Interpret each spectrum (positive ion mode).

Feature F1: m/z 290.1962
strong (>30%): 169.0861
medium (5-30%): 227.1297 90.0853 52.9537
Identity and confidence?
Ion formula probably C14H28NO5+. This scan alone may not settle the call. Some main peaks are unassigned, so the spectrum may be mixed. The spectrum may be mixed. It comes off at 1665 s. CE 30.

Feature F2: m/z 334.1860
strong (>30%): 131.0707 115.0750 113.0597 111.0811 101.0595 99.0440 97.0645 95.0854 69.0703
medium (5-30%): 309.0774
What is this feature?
Likely formula C15H24O7 ([M+NH4]+, ion C15H28NO7+). Estimated probability 0.79. The spectrum may be mixed. It comes off at 1665 s. CE 30.
Peak assignments: 131.0707 C6H11O3+; 115.0750 C6H11O2+; 113.0597 C6H9O2+; 111.0811 C7H11O+; 101.0595 C5H9O2+; 99.0440 C5H7O2+; 97.0645 C6H9O+; 95.0854 C7H11+; 69.0703 C5H9+

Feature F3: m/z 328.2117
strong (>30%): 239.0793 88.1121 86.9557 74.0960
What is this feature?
Ion formula probably C17H30NO5+. Estimated probability 0.82. The spectrum may be mixed. It comes off at 1664 s. CE 30.
Peak assignments: 88.1121 C5H14N+; 74.0960 C4H12N+

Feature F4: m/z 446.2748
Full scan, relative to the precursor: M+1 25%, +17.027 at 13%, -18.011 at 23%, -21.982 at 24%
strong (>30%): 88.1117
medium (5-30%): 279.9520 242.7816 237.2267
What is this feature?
Ion formula probably C22H40NO8+. This ion alone may not settle the call. Estimated probability 0.69. It comes off at 1665 s. CE 30.
Peak assignments: 88.1117 C5H14N+

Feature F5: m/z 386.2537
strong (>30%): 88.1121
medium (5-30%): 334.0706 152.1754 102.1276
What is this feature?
Ion formula probably C20H36NO6+. This scan alone may not settle the call. Estimated probability 0.83. The spectrum may be mixed. It comes off at 1667 s. CE 30.
Peak assignments: 102.1276 C6H16N+; 88.1121 C5H14N+

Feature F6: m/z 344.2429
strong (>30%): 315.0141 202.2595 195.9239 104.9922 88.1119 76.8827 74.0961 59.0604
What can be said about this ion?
Ion formula probably C18H34NO5+. This scan alone may not settle the call. Some main peaks are unassigned, so the spectrum may be mixed. The spectrum may be mixed. It comes off at 1664 s. CE 30.

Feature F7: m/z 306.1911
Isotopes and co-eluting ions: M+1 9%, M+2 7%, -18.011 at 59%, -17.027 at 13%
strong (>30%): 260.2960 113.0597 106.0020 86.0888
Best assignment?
Composition C14H28NO6+; not identified further. This scan alone may not settle the call. Some main peaks are unassigned, so the spectrum may be mixed. It comes off at 1666 s. CE 30.

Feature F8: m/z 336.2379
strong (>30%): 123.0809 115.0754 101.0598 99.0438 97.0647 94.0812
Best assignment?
Ion formula probably C16H34NO6+. Estimated probability 0.77. The spectrum may be mixed. It comes off at 1663 s. CE 30.
Peak assignments: 123.0809 C8H11O+; 115.0754 C6H11O2+; 101.0598 C5H9O2+; 99.0438 C5H7O2+; 97.0647 C6H9O+

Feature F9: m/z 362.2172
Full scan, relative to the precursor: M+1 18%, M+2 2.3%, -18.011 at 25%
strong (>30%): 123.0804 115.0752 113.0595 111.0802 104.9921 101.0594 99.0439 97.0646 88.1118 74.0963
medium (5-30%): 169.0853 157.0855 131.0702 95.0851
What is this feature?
Ion formula probably C17H32NO7+. Estimated probability 0.59. It comes off at 1663 s. CE 30.
Peak assignments: 169.0853 C9H13O3+; 157.0855 C8H13O3+; 131.0702 C6H11O3+; 123.0804 C8H11O+; 115.0752 C6H11O2+; 113.0595 C6H9O2+; 111.0802 C7H11O+; 101.0594 C5H9O2+; 99.0439 C5H7O2+; 97.0646 C6H9O+; 95.0851 C7H11+

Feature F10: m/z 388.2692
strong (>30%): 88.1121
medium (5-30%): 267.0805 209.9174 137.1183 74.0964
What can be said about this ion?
Ion formula probably C20H38NO6+. This scan alone may not settle the call. Estimated probability 0.86. The spectrum may be mixed. It comes off at 1663 s. CE 30.
Peak assignments: 88.1121 C5H14N+; 74.0964 C4H12N+

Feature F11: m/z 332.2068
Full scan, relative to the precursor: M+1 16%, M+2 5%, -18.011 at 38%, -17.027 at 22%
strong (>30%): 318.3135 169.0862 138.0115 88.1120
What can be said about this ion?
Ion formula probably C16H30NO6+. This scan alone may not settle the call. Estimated probability 0.83. It comes off at 1666 s. CE 30.
Peak assignments: 169.0862 C9H13O3+; 88.1120 C5H14N+

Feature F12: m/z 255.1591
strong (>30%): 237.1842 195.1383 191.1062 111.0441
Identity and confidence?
Ion formula probably C14H23O4+. Estimated probability 0.85. The spectrum may be mixed. It comes off at 1663 s. CE 30.
Peak assignments: 195.1383 C12H19O2+ (C2H4O2 lost); 191.1062 C12H15O2+ (C2H8O2 lost); 111.0441 C6H7O2+

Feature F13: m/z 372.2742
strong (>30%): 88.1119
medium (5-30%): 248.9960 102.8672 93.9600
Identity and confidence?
Ion formula probably C20H38NO5+. Estimated probability 0.68. The spectrum may be mixed. It comes off at 1664 s. CE 30.

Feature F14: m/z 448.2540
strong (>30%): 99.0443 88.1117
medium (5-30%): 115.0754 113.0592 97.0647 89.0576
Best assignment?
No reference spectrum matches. No confident formula. By mass alone: 115.0754 C6H11O2+, 113.0592 C6H9O2+, 99.0443 C5H7O2+, 97.0647 C6H9O+, 88.1117 C5H14N+. The spectrum may be mixed. It comes off at 1667 s. CE 30.

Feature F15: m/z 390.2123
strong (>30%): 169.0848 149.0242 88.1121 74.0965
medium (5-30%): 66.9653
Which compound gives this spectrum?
Ion formula probably C18H32NO8+. The call may need more than this one scan. Estimated probability 0.68. The spectrum may be mixed. It comes off at 1665 s. CE 30.
Peak assignments: 169.0848 C9H13O3+

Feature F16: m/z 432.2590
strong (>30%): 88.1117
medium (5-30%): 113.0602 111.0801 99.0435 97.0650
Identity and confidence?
Ion formula probably C21H38NO8+. This scan alone may not settle the call. Estimated probability 0.79. The spectrum may be mixed. It comes off at 1667 s. CE 30.
Peak assignments: 113.0602 C6H9O2+; 111.0801 C7H11O+; 99.0435 C5H7O2+; 97.0650 C6H9O+; 88.1117 C5H14N+

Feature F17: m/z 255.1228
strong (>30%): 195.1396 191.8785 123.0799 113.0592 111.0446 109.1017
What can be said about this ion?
Ion formula probably C13H19O5+. This scan alone may not settle the call. Estimated probability 0.83. The spectrum may be mixed. It comes off at 1665 s. CE 30.
Peak assignments: 123.0799 C8H11O+; 113.0592 C6H9O2+; 111.0446 C6H7O2+; 109.1017 C8H13+
Possible structures for C13H18O5 [M+H]+ (probability): 30% CC(=O)C(CC(=O)O)C1=C(O)CC(C)(C)CC1=O; 3% 3-(4,4-dimethyl-2,6-dioxocyclohexyl)-4-oxopentanoic acid, CC(=O)C(CC(=O)O)C1C(=O)CC(C)(C)CC1=O; 67% something else

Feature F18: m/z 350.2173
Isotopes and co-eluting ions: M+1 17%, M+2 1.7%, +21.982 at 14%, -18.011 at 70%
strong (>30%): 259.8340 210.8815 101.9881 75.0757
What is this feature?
Composition C16H32NO7+; not identified further. This scan alone may not settle the call. Some main peaks are unassigned, so the spectrum may be mixed. It comes off at 1665 s. CE 30.

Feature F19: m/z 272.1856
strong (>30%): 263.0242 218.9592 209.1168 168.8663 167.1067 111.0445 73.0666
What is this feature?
Composition C14H26NO4+; not identified further. This scan alone may not settle the call. Estimated probability 0.92. The spectrum may be mixed. It comes off at 1663 s. CE 30.
Peak assignments: 209.1168 C12H17O3+ (C2H9NO lost); 167.1067 C10H15O2+; 111.0445 C6H7O2+

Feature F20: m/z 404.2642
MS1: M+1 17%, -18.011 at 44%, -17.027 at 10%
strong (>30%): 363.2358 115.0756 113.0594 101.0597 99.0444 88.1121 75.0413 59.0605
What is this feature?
Ion formula probably C20H38NO7+. This scan alone may not settle the call. Estimated probability 0.88. It comes off at 1665 s. CE 30.
Peak assignments: 115.0756 C6H11O2+; 113.0594 C6H9O2+; 101.0597 C5H9O2+; 99.0444 C5H7O2+; 88.1121 C5H14N+

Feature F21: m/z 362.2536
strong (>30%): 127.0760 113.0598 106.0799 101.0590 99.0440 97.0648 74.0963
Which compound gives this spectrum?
Ion formula probably C18H36NO6+. Estimated probability 0.80. The spectrum may be mixed. It comes off at 1662 s. CE 30.
Peak assignments: 127.0760 C7H11O2+; 113.0598 C6H9O2+; 101.0590 C5H9O2+; 99.0440 C5H7O2+; 97.0648 C6H9O+; 74.0963 C4H12N+

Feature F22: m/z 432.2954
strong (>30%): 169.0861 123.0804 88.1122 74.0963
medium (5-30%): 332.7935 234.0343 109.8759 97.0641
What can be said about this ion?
Ion formula probably C22H42NO7+. This scan alone may not settle the call. Estimated probability 0.90. The spectrum may be mixed. It comes off at 1665 s. CE 30.
Peak assignments: 169.0861 C9H13O3+; 123.0804 C8H11O+; 97.0641 C6H9O+; 88.1122 C5H14N+; 74.0963 C4H12N+

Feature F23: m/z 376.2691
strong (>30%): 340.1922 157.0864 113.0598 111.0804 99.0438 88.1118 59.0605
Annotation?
Ion formula probably C19H38NO6+. This scan alone may not settle the call. Estimated probability 0.88. The spectrum may be mixed. It comes off at 1663 s. CE 30.
Peak assignments: 157.0864 C8H13O3+; 113.0598 C6H9O2+; 111.0804 C7H11O+; 99.0438 C5H7O2+; 88.1118 C5H14N+

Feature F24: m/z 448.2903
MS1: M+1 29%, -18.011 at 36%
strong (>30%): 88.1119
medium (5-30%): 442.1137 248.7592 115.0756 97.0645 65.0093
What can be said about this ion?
Composition C22H42NO8+; not identified further. This scan alone may not settle the call. Estimated probability 0.91. It comes off at 1663 s. CE 30.
Peak assignments: 115.0756 C6H11O2+; 97.0645 C6H9O+

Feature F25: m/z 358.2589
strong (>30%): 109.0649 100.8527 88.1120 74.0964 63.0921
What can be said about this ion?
Ion formula probably C19H36NO5+. This scan alone may not settle the call. Estimated probability 0.83. The spectrum may be mixed. It comes off at 1665 s. CE 30.
Peak assignments: 109.0649 C7H9O+; 88.1120 C5H14N+; 74.0964 C4H12N+

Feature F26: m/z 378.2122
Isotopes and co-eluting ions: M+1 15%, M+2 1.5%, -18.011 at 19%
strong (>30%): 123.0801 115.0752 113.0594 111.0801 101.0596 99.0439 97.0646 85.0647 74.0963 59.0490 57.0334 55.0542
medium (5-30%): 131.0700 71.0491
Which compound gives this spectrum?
Ion formula probably C17H32NO8+. This scan alone may not settle the call. Estimated probability 0.89. It comes off at 1665 s. CE 30.
Peak assignments: 131.0700 C6H11O3+; 123.0801 C8H11O+; 115.0752 C6H11O2+; 113.0594 C6H9O2+; 111.0801 C7H11O+; 101.0596 C5H9O2+; 99.0439 C5H7O2+; 97.0646 C6H9O+; 85.0647 C5H9O+; 71.0491 C4H7O+; 59.0490 C3H7O+; 57.0334 C3H5O+; 55.0542 C4H7+

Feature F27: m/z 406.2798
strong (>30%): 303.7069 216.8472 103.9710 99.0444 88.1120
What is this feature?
Ion formula probably C20H40NO7+. This scan alone may not settle the call. Some main peaks are unassigned, so the spectrum may be mixed. The spectrum may be mixed. It comes off at 1666 s. CE 30.

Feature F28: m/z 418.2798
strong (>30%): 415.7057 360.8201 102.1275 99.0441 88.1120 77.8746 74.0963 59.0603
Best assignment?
Ion formula probably C21H40NO7+. This scan alone may not settle the call. Estimated probability 0.88. The spectrum may be mixed. It comes off at 1665 s. CE 30.
Peak assignments: 102.1275 C6H16N+; 99.0441 C5H7O2+; 88.1120 C5H14N+; 74.0963 C4H12N+

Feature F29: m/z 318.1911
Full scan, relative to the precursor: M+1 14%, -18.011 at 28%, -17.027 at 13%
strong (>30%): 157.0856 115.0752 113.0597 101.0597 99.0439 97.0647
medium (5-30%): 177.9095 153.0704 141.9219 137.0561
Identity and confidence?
Likely formula C15H24O6 ([M+NH4]+, ion C15H28NO6+). Estimated probability 0.89. It comes off at 1665 s. CE 30.
Peak assignments: 157.0856 C8H13O3+; 153.0704 C12H9+; 115.0752 C6H11O2+; 113.0597 C6H9O2+; 101.0597 C5H9O2+; 99.0439 C5H7O2+; 97.0647 C6H9O+

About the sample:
Instrument: Thermo Orbitrap ID-X Tribrid
Run details: run type: pooled QC; method: positive mode lipidomics, C18; material: Worms; chromatography: Reversed phase; Thermo Accucore Vanquish C18+ UHPLC (100 x 2.1mm, 1.5um)
Project: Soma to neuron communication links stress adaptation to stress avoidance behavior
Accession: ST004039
